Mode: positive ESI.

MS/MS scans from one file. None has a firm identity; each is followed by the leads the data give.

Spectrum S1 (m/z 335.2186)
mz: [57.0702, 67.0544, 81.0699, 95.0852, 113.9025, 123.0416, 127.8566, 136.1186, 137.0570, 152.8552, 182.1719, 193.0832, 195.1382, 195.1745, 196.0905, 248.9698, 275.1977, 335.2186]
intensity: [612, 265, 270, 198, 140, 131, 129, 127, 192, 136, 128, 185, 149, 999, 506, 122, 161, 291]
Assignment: Tentative composition C18H32NaO4+. Confidence 0.54.
Annotated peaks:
57.0702 C4H9+
67.0544 C5H7+
81.0699 C6H9+
95.0852 C7H11+
123.0416 C5H8NaO2+
137.0570 C6H10NaO2+ loss of C12H22O2
193.0832 C9H14NaO3+ loss of C9H18O
195.1382 C12H19O2+ loss of C6H13NaO2
195.1745 C13H23O+ loss of C5H9NaO3
275.1977 C16H28NaO2+ loss of C2H4O2
335.2186 C18H32NaO4+ (precursor)

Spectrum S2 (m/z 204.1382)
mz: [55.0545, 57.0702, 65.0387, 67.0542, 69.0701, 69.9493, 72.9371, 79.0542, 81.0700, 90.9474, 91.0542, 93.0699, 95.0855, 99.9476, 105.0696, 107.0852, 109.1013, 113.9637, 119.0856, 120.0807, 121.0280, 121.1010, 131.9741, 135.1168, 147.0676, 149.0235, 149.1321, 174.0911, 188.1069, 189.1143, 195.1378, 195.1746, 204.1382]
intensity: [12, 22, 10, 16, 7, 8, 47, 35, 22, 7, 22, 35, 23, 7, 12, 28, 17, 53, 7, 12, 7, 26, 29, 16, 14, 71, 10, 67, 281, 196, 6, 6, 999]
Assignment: Ion C13H18NO+, likely [M+H]+ of C13H17NO; structure open. Confidence 0.81.
Annotated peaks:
55.0545 C4H7+ loss of C9H11NO
57.0702 C4H9+ loss of C9H9NO
67.0542 C5H7+ loss of C8H11NO
79.0542 C6H7+ loss of C7H11NO
81.0700 C6H9+ loss of C7H9NO
91.0542 C7H7+ loss of C6H11NO
93.0699 C7H9+ loss of C6H9NO
95.0855 C7H11+ loss of C6H7NO
105.0696 C8H9+ loss of C5H9NO
107.0852 C8H11+ loss of C5H7NO
109.1013 C8H13+ loss of C5H5NO
120.0807 C8H10N+ loss of C5H8O
121.1010 C9H13+ loss of C4H5NO
135.1168 C10H15+ loss of C3H3NO
174.0911 C11H12NO+ loss of C2H6
188.1069 C12H14NO+ loss of CH4
189.1143 C12H15NO+•
204.1382 C13H18NO+ (precursor)

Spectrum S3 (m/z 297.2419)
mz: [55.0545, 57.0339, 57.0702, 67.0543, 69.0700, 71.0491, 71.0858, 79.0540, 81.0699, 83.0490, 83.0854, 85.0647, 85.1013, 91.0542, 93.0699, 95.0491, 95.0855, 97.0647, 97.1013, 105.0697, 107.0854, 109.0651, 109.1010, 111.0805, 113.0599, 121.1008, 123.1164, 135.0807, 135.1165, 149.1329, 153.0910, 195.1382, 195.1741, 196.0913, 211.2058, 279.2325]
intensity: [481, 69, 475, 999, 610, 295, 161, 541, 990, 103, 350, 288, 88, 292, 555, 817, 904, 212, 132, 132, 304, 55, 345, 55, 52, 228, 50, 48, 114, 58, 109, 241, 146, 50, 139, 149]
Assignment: A weak lead: FA 18:1;O2, C18H34O4, [M+H-H2O]+. Confidence 0.52.
Annotated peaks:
55.0545 C4H7+
57.0339 C3H5O+
57.0702 C4H9+
67.0543 C5H7+
69.0700 C5H9+
71.0491 C4H7O+
71.0858 C5H11+
79.0540 C6H7+
81.0699 C6H9+
83.0490 C5H7O+
83.0854 C6H11+
85.0647 C5H9O+
85.1013 C6H13+
91.0542 C7H7+
93.0699 C7H9+
95.0491 C6H7O+
95.0855 C7H11+
97.0647 C6H9O+
97.1013 C7H13+
105.0697 C8H9+ loss of C10H24O3
107.0854 C8H11+ loss of C10H22O3
109.0651 C7H9O+ loss of C11H24O2
109.1010 C8H13+ loss of C10H20O3
111.0805 C7H11O+ loss of C11H22O2
113.0599 C6H9O2+ loss of C12H24O
121.1008 C9H13+ loss of C9H20O3
123.1164 C9H15+ loss of C9H18O3
135.0807 C9H11O+ loss of C9H22O2
135.1165 C10H15+ loss of C8H18O3
149.1329 C11H17+ loss of C7H16O3
153.0910 C9H13O2+ loss of C9H20O
195.1382 C12H19O2+ loss of C6H14O
195.1741 C13H23O+ loss of C5H10O2
211.2058 C14H27O+ loss of C4H6O2
279.2325 C18H31O2+ loss of H2O

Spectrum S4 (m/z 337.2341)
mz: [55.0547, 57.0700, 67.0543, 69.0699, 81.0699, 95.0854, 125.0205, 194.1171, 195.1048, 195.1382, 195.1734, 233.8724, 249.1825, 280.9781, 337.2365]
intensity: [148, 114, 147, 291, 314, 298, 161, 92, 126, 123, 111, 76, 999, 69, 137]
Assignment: Tentative composition C18H34NaO4+. The call may need more than this one scan. Confidence 0.53.
Annotated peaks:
55.0547 C4H7+
57.0700 C4H9+
67.0543 C5H7+
69.0699 C5H9+
81.0699 C6H9+
95.0854 C7H11+
125.0205 C4H6NaO3+
195.1382 C12H19O2+ loss of C6H15NaO2
195.1734 C13H23O+ loss of C5H11NaO3
249.1825 C14H26NaO2+ loss of C4H8O2
337.2365 C18H34NaO4+ (precursor)

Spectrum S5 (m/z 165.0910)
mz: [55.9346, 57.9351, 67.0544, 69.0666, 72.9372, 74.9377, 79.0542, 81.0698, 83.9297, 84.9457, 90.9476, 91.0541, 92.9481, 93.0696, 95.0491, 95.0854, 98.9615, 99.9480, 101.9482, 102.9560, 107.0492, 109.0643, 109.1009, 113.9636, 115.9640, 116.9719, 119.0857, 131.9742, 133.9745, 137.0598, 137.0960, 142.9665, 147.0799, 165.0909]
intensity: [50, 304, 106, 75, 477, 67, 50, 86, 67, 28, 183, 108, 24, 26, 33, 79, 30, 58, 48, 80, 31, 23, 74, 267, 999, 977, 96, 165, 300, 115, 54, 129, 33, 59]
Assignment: Tentative composition C10H13O2+. Some main peaks are unassigned, so the spectrum may be mixed.

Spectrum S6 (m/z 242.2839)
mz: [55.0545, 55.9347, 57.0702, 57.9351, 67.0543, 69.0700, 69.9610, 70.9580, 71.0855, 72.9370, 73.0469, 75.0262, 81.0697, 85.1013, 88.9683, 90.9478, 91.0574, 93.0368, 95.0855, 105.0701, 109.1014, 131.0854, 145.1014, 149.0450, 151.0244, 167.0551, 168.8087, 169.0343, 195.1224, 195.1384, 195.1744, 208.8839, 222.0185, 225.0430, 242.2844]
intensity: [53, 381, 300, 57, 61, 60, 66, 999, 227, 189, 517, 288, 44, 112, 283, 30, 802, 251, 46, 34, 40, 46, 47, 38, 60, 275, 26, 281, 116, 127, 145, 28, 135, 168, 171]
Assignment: Tentative composition C16H36N+. Some main peaks are unassigned, so the spectrum may be mixed.

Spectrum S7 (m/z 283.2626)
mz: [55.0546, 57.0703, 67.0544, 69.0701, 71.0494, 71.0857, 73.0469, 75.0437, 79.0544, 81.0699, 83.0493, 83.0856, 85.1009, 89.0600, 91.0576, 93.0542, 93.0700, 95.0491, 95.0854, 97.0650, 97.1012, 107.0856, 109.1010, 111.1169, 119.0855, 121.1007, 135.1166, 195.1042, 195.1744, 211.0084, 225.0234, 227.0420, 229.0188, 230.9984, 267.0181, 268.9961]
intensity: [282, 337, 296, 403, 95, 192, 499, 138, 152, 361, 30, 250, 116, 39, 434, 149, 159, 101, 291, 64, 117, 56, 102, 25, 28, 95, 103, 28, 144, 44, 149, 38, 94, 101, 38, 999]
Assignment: The ion is C18H35O2+. Confidence 0.99.
Annotated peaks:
55.0546 C4H7+
57.0703 C4H9+
67.0544 C5H7+
69.0701 C5H9+
71.0494 C4H7O+
71.0857 C5H11+
75.0437 C3H7O2+
79.0544 C6H7+
81.0699 C6H9+
83.0856 C6H11+
85.1009 C6H13+ loss of C12H22O2
93.0700 C7H9+ loss of C11H26O2
95.0491 C6H7O+ loss of C12H28O
95.0854 C7H11+ loss of C11H24O2
97.0650 C6H9O+ loss of C12H26O
97.1012 C7H13+ loss of C11H22O2
107.0856 C8H11+ loss of C10H24O2
109.1010 C8H13+ loss of C10H22O2
121.1007 C9H13+ loss of C9H22O2
135.1166 C10H15+ loss of C8H20O2
195.1744 C13H23O+ loss of C5H12O

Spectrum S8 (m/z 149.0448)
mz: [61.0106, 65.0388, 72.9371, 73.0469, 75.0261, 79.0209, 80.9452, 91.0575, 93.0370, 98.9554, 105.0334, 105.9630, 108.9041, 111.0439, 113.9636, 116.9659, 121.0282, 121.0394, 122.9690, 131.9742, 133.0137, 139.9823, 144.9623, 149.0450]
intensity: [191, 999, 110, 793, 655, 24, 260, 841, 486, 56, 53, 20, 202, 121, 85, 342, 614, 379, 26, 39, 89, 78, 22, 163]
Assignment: Possibly a dimer of the ion at 75.0261. By mass alone: 111.0439 C6H7O2+. Formula: undetermined. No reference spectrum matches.

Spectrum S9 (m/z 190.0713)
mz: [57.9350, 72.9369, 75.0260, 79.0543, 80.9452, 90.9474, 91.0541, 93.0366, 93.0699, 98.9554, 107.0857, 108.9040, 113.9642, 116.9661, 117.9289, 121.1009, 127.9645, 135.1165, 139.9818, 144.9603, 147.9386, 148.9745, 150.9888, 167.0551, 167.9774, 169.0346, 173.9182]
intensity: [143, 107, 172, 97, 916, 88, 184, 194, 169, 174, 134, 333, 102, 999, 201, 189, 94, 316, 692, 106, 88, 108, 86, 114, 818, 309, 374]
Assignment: Formula: undetermined. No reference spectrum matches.

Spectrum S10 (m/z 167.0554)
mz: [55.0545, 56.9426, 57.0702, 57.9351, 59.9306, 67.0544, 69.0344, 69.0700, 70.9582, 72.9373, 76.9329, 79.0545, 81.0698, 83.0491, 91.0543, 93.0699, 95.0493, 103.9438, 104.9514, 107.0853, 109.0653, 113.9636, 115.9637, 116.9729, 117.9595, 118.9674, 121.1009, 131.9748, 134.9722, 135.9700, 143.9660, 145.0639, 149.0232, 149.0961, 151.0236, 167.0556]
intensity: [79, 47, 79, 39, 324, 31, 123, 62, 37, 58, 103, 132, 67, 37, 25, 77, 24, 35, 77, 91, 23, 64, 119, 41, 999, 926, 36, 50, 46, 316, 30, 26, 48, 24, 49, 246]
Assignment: Formula: undetermined. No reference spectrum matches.

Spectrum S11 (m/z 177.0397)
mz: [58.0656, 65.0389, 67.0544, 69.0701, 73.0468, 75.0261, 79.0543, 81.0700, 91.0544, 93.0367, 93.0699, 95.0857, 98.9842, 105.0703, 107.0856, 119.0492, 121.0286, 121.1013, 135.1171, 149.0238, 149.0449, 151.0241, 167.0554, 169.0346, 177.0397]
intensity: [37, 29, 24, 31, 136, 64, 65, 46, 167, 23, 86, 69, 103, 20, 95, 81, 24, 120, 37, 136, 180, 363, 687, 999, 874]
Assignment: Mass differences fit CO to 149.0449. Formula: undetermined. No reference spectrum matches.

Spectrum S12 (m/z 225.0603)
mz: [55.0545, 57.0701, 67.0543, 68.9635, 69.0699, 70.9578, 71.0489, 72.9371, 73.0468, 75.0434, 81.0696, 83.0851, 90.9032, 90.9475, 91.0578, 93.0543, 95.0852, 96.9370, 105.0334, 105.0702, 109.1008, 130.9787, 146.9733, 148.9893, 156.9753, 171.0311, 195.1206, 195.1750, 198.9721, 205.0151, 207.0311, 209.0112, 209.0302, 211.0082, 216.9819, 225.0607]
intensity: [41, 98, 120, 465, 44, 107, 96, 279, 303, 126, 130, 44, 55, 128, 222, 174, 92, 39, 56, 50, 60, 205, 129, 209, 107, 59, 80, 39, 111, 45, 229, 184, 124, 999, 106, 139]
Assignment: By mass alone: 105.0702 C8H9+, 93.0543 C3H9O3+, 75.0434 C3H7O2+. Formula: undetermined. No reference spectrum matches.

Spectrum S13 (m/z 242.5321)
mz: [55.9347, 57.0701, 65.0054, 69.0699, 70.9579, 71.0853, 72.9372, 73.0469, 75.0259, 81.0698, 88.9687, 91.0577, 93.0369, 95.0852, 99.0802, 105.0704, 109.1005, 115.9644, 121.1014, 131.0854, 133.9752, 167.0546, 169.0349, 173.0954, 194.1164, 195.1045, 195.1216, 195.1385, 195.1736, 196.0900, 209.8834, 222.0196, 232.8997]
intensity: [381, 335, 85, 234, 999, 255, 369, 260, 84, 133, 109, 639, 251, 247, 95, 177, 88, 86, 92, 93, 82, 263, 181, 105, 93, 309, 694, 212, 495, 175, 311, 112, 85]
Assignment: Formula: undetermined. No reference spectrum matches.

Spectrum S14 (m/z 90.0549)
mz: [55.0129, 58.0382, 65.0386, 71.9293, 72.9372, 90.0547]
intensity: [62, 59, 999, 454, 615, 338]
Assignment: The ion is C3H8NO2+. Some main peaks are unassigned, so the spectrum may be mixed.

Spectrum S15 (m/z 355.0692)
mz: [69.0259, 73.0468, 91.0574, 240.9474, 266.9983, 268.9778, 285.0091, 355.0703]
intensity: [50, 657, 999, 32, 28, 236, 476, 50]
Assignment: Likely siloxane background ion. Confidence 0.95.

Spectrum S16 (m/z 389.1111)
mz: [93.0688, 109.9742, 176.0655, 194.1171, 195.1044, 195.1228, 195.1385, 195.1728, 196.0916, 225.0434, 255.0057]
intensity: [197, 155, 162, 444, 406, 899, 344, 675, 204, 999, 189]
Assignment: Reads as magnesium adduct ion (MgC15H25O8S+). Confidence 0.54.
